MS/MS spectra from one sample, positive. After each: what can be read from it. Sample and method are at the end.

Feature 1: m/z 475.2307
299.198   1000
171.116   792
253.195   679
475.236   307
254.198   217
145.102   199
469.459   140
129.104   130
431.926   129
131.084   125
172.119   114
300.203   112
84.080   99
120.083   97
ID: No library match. No confident formula. Losses from the precursor: C6H8O6 to 299.198. By mass alone: 145.102 C11H13+. RT = 5.0 min

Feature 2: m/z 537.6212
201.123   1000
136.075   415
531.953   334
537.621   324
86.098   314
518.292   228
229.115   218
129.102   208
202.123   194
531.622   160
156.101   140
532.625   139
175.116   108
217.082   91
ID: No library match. No confident formula. RT = 5.0 min

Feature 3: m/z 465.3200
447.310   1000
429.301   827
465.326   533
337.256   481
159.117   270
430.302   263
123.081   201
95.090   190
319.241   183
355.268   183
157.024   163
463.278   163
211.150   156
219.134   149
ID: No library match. No confident formula. Losses from the precursor: H2O to 447.310, 2 H2O to 429.301. By mass alone: 159.117 C12H15+, 123.081 C8H11O+. RT = 5.0 min

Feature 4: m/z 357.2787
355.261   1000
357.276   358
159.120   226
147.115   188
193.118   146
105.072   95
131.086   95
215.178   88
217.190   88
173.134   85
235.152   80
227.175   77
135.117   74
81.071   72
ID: Ion formula C24H37O2+; adduct and structure open. This scan alone may not settle the call. RT = 5.1 min

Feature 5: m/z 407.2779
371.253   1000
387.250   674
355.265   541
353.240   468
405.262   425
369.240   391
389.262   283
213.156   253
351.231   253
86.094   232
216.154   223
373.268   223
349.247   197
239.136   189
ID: Ion formula C24H39O5+; adduct and structure open. This scan alone may not settle the call. RT = 5.1 min

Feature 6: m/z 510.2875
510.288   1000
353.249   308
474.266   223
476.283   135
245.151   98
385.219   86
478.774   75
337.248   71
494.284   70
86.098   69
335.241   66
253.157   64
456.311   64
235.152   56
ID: Tentative composition C27H44NO6S+. RT = 5.1 min

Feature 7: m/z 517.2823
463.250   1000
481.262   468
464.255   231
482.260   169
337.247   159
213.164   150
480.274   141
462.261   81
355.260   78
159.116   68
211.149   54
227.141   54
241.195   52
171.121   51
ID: C26H45O8S+; most likely C26H44O8S as [M+H]+. No structure assigned. Confidence 0.78. RT = 5.1 min.
Candidates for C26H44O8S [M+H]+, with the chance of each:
- CC(CCC(=O)OCCS(=O)(=O)O)C1CCC2C3C(O)CC4CC(O)CCC4(C)C3CC(O)C12C, p=0.21
- something else, p=0.79
Peak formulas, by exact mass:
- 159.116 C12H15+
- 171.121 C10H19S+
- 211.149 C16H19+
- 213.164 C16H21+
- 241.195 C18H25+
- 463.250 C26H39O5S+ (3 H2O lost)
- 481.262 C26H41O6S+ (2 H2O lost)

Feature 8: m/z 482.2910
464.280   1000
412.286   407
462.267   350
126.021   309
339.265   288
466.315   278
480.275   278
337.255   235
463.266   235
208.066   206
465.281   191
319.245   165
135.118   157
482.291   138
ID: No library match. No confident formula. Losses from the precursor: H2O to 464.280. By mass alone: 135.118 C10H15+. RT = 5.2 min

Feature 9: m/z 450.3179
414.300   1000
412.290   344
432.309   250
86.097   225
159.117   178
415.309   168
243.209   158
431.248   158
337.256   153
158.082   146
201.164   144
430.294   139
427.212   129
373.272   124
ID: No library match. No confident formula. Losses from the precursor: H2O to 432.309. By mass alone: 159.117 C12H15+. RT = 5.2 min

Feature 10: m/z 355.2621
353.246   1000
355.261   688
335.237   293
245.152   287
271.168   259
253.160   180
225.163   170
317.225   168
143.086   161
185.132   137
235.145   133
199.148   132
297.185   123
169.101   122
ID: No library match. No confident formula. By mass alone: 169.101 C13H13+, 143.086 C11H11+. RT = 5.2 min

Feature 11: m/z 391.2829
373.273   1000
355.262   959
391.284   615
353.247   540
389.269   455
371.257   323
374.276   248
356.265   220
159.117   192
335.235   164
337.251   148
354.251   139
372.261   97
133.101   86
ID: Ion formula C24H39O4+; adduct and structure open. RT = 5.3 min

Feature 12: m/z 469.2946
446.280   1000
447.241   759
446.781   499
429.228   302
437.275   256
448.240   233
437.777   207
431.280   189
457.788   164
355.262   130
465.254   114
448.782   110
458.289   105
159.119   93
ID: Tentative composition C29H41O5+. Possibly formed in the source. Much of the strong signal is not assigned to this ion. RT = 5.4 min

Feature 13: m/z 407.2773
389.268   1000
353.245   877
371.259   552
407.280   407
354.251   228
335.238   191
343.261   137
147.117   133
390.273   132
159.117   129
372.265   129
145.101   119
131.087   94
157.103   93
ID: [M+H]+ of C24H38O5; probably 3-alpha-7-beta-12-keto, CC(CCC(=O)O)C1CCC2C3C(O)CC4CC(O)CCC4(C)C3CC(=O)C12C or a near isomer. Confidence 0.75. RT = 5.5 min.
Candidates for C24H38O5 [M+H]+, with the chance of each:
- 3-alpha-7-beta-12-keto, CC(CCC(=O)O)C1CCC2C3C(O)CC4CC(O)CCC4(C)C3CC(=O)C12C, p=0.18
- CC(CCC(=O)O)C1CCC2C3C(=O)CC4CC(O)CCC4(C)C3C(O)CC12C, p=0.09
- 3alpha,12beta-Dihydroxy-11-oxo-5beta-cholan-24-oic Acid, CC(CCC(=O)O)C1CCC2C3CCC4CC(O)CCC4(C)C3C(=O)C(O)C12C, p=0.08
- CC(CCC(=O)O)C1CC(=O)C2C3CCC4CC(O)CCC4(C)C3CC(O)C12C, p=0.03
- something else, p=0.62
Peak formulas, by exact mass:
- 145.101 C11H13+
- 147.117 C11H15+
- 159.117 C12H15+
- 335.238 C24H31O+ (H8O4 lost)
- 371.259 C24H35O3+ (2 H2O lost)
- 389.268 C24H37O4+ (H2O lost)
- 407.280 C24H39O5+ (precursor)

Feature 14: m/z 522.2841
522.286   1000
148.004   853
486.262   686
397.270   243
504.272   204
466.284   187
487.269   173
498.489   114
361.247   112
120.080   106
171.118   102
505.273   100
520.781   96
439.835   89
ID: [M+Na]+ of C26H45NO6S; a weak lead is Taurodeoxycholic acid, CC(CCC(=O)NCCS(=O)(=O)O)C1CCC2C3CCC4CC(O)CCC4(C)C3CC(O)C12C or something close to it. RT = 5.5 min

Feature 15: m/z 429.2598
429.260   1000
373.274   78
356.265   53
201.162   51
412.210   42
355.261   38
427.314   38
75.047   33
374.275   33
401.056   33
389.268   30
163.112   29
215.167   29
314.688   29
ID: Tentative composition C24H38NaO5+. This scan alone may not settle the call. RT = 5.5 min

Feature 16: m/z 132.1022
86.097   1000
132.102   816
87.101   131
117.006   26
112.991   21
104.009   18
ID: C6H14NO2+; most likely C6H13NO2 as [M+H]+. No structure assigned. Confidence 0.84. RT = 5.5 min.
Candidates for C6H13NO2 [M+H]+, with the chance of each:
- Leucine, CC(C)CC(N)C(=O)O, p=0.27
- something else, p=0.73
Peak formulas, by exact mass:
- 86.097 C5H12N+ (CH2O2 lost)
- 132.102 C6H14NO2+ (precursor)

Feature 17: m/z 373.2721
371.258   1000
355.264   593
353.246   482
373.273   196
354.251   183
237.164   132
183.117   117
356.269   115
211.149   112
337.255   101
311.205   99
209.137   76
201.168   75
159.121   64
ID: Tentative composition C24H37O3+. RT = 5.5 min

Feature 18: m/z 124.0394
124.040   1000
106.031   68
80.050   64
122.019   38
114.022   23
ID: C6H6NO2+; most likely C6H5NO2 as [M+H]+. No structure assigned. RT = 5.6 min

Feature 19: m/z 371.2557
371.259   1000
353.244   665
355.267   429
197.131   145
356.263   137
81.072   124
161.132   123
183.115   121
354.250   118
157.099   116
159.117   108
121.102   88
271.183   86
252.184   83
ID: Ion formula C24H35O3+; adduct and structure open. Possibly formed in the source. RT = 5.6 min

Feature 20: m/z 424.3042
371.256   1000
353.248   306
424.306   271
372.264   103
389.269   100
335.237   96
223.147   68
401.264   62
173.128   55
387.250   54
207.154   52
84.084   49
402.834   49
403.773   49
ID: C24H42NO5+; most likely C24H38O5 as [M+NH4]+. No structure assigned. RT = 5.7 min

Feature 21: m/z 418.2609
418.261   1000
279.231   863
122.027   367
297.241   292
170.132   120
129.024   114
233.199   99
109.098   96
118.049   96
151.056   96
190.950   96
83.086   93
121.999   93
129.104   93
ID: Tentative composition C21H40NO5S+. Confidence 0.57. RT = 5.7 min.
Peak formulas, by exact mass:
- 83.086 C6H11+
- 122.027 C3H8NO2S+
- 279.231 C18H31O2+ (C3H9NO3S lost)
- 418.261 C21H40NO5S+ (precursor)

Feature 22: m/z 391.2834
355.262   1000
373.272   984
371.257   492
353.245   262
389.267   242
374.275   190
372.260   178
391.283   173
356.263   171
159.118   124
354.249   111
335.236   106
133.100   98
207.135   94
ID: Ion formula C24H39O4+; adduct and structure open. This scan alone may not settle the call. RT = 5.7 min

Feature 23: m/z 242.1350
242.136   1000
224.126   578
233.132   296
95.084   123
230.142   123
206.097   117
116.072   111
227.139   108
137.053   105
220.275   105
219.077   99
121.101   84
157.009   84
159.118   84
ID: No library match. No confident formula. Losses from the precursor: H2O to 224.126. RT = 5.9 min

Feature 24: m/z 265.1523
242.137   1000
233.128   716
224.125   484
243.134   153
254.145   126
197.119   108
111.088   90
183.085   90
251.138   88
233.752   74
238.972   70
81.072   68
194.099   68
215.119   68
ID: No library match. No confident formula. Losses from the precursor: CH4O to 233.128. RT = 5.9 min

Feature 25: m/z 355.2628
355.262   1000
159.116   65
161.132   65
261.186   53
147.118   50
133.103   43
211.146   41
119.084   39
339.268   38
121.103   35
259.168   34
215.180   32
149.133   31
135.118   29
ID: Ion formula C24H35O2+; adduct and structure open. RT = 5.9 min

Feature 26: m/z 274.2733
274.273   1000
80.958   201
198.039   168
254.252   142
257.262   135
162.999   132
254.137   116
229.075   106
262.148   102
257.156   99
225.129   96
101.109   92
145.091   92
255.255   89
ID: Ion formula C16H36NO2+; adduct and structure open. This scan alone may not settle the call. RT = 6.0 min

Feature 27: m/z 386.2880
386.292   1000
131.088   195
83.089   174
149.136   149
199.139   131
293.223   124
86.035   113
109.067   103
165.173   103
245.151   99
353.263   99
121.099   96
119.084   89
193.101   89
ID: Tentative composition C21H40NO5+. This scan alone may not settle the call. RT = 6.0 min

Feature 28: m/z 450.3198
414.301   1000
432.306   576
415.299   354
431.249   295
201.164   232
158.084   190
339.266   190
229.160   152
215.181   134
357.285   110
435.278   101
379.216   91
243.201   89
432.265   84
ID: C26H44NO5+; most likely C26H43NO5 as [M+H]+. No structure assigned. RT = 6.0 min

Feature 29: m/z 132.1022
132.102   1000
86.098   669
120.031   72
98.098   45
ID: Tentative composition C6H14NO2+. Confidence 0.52. RT = 6.1 min.
Candidates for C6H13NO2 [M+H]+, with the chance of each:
- Isoleucine, CCC(C)C(N)C(=O)O, p=0.18
- something else, p=0.82
Peak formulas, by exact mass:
- 86.098 C5H12N+ (CH2O2 lost)
- 132.102 C6H14NO2+ (precursor)

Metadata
Source: Mus musculus
Mass spectrometer: maXis
Preparation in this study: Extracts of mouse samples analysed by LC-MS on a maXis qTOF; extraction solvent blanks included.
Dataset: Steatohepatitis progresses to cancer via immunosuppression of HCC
